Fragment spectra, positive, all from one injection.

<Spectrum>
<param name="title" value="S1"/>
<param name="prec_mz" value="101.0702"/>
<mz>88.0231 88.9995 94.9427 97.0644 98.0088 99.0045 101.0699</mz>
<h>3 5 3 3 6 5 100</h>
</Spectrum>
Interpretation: Ion formula probably C4H9N2O+. A better scan would help confirm this. tR 10.0 min.

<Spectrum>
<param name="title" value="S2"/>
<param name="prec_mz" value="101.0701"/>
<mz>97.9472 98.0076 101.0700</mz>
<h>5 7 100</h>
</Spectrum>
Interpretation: Ion formula probably C4H9N2O+. A better scan would help confirm this. tR 10.1 min.

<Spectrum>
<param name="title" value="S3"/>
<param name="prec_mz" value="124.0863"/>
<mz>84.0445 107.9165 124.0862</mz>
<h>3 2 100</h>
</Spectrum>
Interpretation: Ion formula probably C6H10N3+. A better scan would help confirm this. tR 10.1 min.

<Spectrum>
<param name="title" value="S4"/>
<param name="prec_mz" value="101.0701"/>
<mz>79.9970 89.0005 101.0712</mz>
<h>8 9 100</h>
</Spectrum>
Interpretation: Ion formula probably C4H9N2O+. A better scan would help confirm this. tR 10.2 min.

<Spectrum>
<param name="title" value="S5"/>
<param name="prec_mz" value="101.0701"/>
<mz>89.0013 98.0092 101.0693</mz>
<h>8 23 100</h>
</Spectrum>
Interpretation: Ion formula probably C4H9N2O+. A better scan would help confirm this. tR 10.2 min.

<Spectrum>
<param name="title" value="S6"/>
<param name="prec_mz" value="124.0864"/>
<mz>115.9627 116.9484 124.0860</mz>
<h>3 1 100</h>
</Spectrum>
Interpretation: Ion formula probably C6H10N3+. A better scan would help confirm this. tR 10.3 min.

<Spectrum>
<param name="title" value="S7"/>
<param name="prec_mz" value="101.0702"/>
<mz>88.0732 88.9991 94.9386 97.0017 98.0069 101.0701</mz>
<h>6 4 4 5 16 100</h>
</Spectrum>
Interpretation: Ion formula probably C4H9N2O+. A better scan would help confirm this. tR 10.3 min.

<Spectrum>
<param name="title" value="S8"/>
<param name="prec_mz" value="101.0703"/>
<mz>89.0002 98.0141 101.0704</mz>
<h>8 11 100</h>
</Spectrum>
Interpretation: The ion is C4H9N2O+. A better scan would help confirm this. tR 10.3 min.

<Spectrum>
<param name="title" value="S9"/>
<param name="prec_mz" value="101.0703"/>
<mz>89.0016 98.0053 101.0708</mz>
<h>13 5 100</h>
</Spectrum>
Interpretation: Ion formula probably C4H9N2O+. A better scan would help confirm this. tR 10.4 min.

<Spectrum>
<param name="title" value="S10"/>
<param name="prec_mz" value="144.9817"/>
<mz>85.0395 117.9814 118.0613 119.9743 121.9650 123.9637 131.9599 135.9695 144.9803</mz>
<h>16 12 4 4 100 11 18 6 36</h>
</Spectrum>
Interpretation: Likely inorganic or metal-containing ion. tR 10.5 min.

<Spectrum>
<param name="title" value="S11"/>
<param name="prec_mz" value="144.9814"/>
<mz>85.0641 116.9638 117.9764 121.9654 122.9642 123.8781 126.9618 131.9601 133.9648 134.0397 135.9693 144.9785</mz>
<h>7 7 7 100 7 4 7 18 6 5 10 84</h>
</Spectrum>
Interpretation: Likely inorganic or metal-containing ion. A better scan would help confirm this. tR 10.5 min.

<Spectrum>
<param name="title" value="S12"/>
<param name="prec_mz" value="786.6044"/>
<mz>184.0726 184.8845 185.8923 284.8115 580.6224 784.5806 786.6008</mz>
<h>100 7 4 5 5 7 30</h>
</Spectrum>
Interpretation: Ion formula probably C44H85NO8P+. tR 10.5 min.

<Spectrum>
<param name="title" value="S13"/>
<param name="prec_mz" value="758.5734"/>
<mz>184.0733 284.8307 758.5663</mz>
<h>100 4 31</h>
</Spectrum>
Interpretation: Likely the lipid PC 34:2 (C42H80NO8P, [M+H]+). A better scan would help confirm this. tR 10.6 min.

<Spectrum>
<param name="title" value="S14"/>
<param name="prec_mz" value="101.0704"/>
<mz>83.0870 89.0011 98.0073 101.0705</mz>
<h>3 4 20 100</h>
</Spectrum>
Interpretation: Ion formula probably C4H9N2O+. A better scan would help confirm this. tR 10.6 min.

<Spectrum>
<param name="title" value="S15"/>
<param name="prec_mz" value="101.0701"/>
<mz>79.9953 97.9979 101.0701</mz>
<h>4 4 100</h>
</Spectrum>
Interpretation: Ion formula probably C4H9N2O+. A better scan would help confirm this. tR 10.9 min.

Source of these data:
Instrument: maXis
Run type: blank
Data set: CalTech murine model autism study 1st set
